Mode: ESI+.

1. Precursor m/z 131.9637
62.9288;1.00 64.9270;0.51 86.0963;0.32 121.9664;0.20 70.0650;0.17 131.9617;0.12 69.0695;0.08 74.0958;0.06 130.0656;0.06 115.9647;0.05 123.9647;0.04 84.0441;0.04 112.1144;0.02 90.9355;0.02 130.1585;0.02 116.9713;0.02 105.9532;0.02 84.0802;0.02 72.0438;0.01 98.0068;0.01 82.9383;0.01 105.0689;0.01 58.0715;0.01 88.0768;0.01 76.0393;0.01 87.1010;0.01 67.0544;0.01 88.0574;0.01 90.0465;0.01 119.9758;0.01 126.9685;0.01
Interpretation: Reads as inorganic or metal-containing ion. tR 2980 s.

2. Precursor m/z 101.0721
59.0603;1.00 [C2H7N2+ (loss of C2H2O)] 74.0961;0.17 62.9286;0.07 60.0442;0.05 [C2H6NO+ (loss of C2H3N)] 72.0796;0.02 58.0655;0.02 101.0701;0.02 [C4H9N2O+ precursor] 69.0334;0.01 83.0851;0.01
Interpretation: Likely formula C4H8N2O ([M+H]+, ion C4H9N2O+). tR 2983 s.

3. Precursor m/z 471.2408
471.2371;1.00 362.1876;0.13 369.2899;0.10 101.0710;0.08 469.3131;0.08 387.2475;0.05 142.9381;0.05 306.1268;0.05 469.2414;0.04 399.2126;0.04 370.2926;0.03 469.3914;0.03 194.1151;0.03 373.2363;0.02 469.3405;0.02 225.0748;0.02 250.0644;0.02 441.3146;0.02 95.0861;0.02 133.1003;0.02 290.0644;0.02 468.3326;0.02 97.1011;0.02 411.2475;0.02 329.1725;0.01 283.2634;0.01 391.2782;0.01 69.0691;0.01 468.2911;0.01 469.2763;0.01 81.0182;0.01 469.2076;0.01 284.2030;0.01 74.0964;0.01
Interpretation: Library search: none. Formula: undetermined. Fragments with one fitting formula: 101.0710 C4H9N2O+, 97.1011 C7H13+, 95.0861 C7H11+, 74.0964 C4H12N+. tR 2988 s.

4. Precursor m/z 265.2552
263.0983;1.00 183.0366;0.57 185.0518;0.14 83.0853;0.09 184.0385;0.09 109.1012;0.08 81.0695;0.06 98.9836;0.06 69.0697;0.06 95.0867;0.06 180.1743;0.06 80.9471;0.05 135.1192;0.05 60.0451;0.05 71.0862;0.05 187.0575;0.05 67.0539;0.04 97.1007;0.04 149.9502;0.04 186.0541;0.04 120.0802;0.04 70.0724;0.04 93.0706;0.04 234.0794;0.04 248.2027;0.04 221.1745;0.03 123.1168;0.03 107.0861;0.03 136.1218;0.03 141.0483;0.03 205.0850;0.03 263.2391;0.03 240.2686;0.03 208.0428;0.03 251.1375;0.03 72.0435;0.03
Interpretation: Ion formula C18H33O+; adduct and structure open. This ion alone may not settle the call. Some main peaks are unassigned, so the spectrum may be mixed. tR 2989 s.

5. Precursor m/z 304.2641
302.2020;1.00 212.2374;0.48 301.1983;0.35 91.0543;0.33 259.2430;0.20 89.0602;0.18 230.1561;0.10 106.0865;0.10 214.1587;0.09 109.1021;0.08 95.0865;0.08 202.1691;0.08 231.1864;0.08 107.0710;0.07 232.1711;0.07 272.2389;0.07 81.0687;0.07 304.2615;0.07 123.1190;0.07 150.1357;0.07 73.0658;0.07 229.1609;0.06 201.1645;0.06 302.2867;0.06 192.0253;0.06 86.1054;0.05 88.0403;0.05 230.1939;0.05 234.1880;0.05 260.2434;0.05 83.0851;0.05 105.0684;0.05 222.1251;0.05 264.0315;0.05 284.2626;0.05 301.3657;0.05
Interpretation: Ion formula C18H35NNaO+; adduct and structure open. This ion alone may not settle the call. tR 2991 s.

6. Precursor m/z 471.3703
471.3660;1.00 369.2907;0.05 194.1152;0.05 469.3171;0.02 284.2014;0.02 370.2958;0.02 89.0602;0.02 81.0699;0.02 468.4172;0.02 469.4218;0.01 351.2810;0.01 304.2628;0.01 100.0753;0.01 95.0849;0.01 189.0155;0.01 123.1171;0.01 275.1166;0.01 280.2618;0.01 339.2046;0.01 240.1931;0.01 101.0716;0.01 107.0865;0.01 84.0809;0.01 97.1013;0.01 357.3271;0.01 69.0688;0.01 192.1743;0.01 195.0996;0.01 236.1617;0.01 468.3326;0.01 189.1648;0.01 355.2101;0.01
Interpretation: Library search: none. Formula: undetermined. Fragments with one fitting formula: 123.1171 C9H15+, 101.0716 C4H9N2O+, 97.1013 C7H13+, 89.0602 C4H9O2+, 84.0809 C5H10N+, 81.0699 C6H9+. tR 3002 s.

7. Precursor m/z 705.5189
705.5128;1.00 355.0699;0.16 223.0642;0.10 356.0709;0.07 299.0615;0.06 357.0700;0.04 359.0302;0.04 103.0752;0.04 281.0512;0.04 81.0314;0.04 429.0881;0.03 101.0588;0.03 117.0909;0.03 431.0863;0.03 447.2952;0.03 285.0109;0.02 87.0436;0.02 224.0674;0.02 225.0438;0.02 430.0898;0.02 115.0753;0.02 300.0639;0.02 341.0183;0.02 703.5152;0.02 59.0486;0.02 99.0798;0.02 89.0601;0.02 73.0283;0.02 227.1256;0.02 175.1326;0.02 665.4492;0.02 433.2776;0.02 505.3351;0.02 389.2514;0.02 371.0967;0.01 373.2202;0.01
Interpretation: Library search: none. Formula: undetermined. Fragments with one fitting formula: 117.0909 C6H13O2+, 115.0753 C6H11O2+, 103.0752 C5H11O2+, 89.0601 C4H9O2+, 87.0436 C4H7O2+, 73.0283 C3H5O2+, 59.0486 C3H7O+. tR 3005 s.

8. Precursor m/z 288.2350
214.1590;1.00 [C15H20N+ (loss of C4H10O)] 288.2336;0.42 [C19H30NO+ precursor] 215.1619;0.25 186.1304;0.23 247.1822;0.12 212.1425;0.11 286.2181;0.11 286.2497;0.10 184.1119;0.10 85.1009;0.10 [C6H13+] 242.2482;0.08 215.1297;0.08 172.1152;0.08 185.1204;0.08 263.0969;0.08 181.0025;0.07 121.9662;0.07 69.0691;0.06 [C5H9+] 285.3346;0.06 124.0833;0.06 88.0644;0.06 217.1571;0.06 247.1172;0.06 76.0398;0.05 240.2327;0.05 105.0692;0.05 [C8H9+] 111.0772;0.05 113.0875;0.05 162.1259;0.05 222.1493;0.05 270.1727;0.05 84.0825;0.05 173.1137;0.05 184.1314;0.05 71.0497;0.05 [C4H7O+] 270.2194;0.05
Interpretation: Likely formula C19H29NO ([M+H]+, ion C19H30NO+). tR 3006 s.
Possible structures for C19H29NO [M+H]+ (probability): procyclidine, OC(CCN1CCCC1)(c1ccccc1)C1CCCCC1, p=0.26 | CC12CCC3C4CCC(O)CC4CCC3C1CCC2C#N, p=0.06 | none of these, p=0.68

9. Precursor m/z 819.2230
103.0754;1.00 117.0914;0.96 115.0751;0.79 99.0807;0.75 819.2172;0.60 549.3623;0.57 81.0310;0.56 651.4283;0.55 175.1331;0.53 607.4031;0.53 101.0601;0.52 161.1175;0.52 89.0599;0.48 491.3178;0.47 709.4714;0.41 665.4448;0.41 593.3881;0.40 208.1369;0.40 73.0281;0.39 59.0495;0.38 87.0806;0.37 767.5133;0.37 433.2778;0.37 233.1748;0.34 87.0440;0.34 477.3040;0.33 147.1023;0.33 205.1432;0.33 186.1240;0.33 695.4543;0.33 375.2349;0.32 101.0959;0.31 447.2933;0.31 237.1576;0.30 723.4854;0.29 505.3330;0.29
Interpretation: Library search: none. Formula: undetermined. Fragments with one fitting formula: 161.1175 C8H17O3+, 147.1023 C7H15O3+, 117.0914 C6H13O2+, 115.0751 C6H11O2+, 103.0754 C5H11O2+, 101.0959 C6H13O+, 101.0601 C5H9O2+, 99.0807 C6H11O+, 89.0599 C4H9O2+, 87.0806 C5H11O+, 87.0440 C4H7O2+, 73.0281 C3H5O2+, 59.0495 C3H7O+. tR 3008 s.

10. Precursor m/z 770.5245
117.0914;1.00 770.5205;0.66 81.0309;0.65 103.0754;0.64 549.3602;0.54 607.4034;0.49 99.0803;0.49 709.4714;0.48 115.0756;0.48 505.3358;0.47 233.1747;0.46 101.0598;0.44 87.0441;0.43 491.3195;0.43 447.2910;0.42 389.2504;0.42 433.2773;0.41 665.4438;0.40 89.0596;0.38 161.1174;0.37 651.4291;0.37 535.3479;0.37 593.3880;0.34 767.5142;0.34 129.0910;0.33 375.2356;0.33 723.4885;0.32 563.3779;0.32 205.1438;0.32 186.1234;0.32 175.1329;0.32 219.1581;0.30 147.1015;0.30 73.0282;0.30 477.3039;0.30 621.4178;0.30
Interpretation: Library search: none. Formula: undetermined. Fragments with one fitting formula: 161.1174 C8H17O3+, 147.1015 C7H15O3+, 129.0910 C7H13O2+, 117.0914 C6H13O2+, 115.0756 C6H11O2+, 103.0754 C5H11O2+, 101.0598 C5H9O2+, 99.0803 C6H11O+, 89.0596 C4H9O2+, 87.0441 C4H7O2+, 73.0282 C3H5O2+. tR 3011 s.

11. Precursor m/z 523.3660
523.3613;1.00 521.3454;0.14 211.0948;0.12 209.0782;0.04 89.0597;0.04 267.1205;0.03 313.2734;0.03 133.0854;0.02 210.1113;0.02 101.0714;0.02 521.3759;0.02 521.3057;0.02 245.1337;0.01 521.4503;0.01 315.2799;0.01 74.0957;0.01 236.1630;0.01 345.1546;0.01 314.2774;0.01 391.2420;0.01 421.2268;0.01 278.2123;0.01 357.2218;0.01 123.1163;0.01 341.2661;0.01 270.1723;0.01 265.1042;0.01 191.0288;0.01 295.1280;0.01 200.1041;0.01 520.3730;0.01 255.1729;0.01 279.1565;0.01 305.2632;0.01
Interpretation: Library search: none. Formula: undetermined. Fragments with one fitting formula: 101.0714 C4H9N2O+, 89.0597 C4H9O2+. tR 3012 s.

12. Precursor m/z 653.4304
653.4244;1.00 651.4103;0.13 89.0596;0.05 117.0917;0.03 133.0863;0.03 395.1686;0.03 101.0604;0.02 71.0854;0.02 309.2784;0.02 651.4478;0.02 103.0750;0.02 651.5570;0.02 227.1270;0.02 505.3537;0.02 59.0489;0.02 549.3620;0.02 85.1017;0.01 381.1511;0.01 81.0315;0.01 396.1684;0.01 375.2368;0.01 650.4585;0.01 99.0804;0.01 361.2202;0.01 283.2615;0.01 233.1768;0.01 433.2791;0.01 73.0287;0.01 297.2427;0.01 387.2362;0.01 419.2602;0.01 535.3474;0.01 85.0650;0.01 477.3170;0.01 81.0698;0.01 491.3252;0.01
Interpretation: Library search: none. Formula: undetermined. Fragments with one fitting formula: 133.0863 C6H13O3+, 117.0917 C6H13O2+, 101.0604 C5H9O2+, 99.0804 C6H11O+, 89.0596 C4H9O2+, 85.1017 C6H13+, 85.0650 C5H9O+, 81.0698 C6H9+, 73.0287 C3H5O2+, 71.0854 C5H11+, 59.0489 C3H7O+. tR 3015 s.

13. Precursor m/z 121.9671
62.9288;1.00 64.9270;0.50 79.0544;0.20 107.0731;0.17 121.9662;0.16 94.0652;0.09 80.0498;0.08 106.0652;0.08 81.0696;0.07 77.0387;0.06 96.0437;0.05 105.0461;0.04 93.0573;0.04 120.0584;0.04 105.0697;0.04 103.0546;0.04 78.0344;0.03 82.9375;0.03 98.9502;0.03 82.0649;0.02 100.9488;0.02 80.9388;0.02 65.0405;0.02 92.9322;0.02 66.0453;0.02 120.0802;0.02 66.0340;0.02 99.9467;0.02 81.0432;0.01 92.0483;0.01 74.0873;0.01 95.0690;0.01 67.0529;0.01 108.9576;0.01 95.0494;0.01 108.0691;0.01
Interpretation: Reads as inorganic or metal-containing ion. tR 3016 s.

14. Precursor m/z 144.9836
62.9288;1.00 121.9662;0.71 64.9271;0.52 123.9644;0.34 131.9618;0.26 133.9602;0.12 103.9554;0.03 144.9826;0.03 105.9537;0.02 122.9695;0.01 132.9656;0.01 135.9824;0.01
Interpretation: Reads as inorganic or metal-containing ion. tR 3016 s.

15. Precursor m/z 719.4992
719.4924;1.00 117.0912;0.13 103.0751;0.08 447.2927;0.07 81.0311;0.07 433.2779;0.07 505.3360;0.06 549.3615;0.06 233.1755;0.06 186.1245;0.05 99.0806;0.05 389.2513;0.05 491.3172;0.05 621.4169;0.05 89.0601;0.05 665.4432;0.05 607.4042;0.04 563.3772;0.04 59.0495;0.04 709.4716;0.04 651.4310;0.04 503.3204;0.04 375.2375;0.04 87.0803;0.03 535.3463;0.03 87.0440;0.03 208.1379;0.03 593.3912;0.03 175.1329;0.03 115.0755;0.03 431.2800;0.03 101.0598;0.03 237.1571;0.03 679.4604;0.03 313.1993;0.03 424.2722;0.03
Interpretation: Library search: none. Formula: undetermined. Precursor loses C5H8 to 651.4310. Fragments with one fitting formula: 117.0912 C6H13O2+, 115.0755 C6H11O2+, 103.0751 C5H11O2+, 101.0598 C5H9O2+, 99.0806 C6H11O+, 89.0601 C4H9O2+, 87.0803 C5H11O+, 87.0440 C4H7O2+, 59.0495 C3H7O+. tR 3017 s.

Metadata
Instrument: maXis
Preparation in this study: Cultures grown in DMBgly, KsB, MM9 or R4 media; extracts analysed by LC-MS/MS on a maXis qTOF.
Run type: medium control
Medium: MM9
Title: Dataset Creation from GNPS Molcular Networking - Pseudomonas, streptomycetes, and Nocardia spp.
Tags: paired omics, Pseudomonas, Nocardia, Streptomycetes
